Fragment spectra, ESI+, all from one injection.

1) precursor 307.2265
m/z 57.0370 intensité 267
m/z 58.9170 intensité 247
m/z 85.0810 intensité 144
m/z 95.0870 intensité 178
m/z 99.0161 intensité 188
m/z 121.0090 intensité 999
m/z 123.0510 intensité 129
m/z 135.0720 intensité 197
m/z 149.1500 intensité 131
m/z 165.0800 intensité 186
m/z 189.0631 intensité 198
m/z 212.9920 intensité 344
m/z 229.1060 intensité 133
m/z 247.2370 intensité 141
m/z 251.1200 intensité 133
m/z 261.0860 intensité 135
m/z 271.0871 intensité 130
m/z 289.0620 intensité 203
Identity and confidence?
Ion formula probably C19H31O3+. This scan alone may not settle the call. Eluted at 11.1 min.

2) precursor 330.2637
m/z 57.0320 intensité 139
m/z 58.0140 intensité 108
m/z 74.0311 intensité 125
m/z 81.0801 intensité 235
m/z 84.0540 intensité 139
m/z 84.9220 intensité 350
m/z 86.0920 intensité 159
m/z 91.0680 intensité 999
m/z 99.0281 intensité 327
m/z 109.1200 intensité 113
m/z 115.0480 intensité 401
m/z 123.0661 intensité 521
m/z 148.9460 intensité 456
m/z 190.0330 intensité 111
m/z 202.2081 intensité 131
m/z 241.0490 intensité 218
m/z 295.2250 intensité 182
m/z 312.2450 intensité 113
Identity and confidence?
Ion formula probably C18H36NO4+. Some main peaks are unassigned, so the spectrum may be mixed. Eluted at 11.1 min.

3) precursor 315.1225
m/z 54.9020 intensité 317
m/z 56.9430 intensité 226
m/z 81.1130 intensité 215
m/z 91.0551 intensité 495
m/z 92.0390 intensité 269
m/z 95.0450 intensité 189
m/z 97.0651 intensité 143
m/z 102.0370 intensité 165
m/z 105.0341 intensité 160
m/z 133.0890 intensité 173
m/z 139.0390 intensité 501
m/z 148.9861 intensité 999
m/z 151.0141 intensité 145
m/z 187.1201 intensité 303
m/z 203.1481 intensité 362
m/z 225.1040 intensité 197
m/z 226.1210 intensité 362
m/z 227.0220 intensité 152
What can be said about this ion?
Ion formula probably C18H19O5+. Some main peaks are unassigned, so the spectrum may be mixed. Eluted at 11.1 min.

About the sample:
Source: Homo sapiens
Instrument: Orbitrap Eclipse
Material: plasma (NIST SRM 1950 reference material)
Method: MS/MS in quadrupole linear ion trap
Title: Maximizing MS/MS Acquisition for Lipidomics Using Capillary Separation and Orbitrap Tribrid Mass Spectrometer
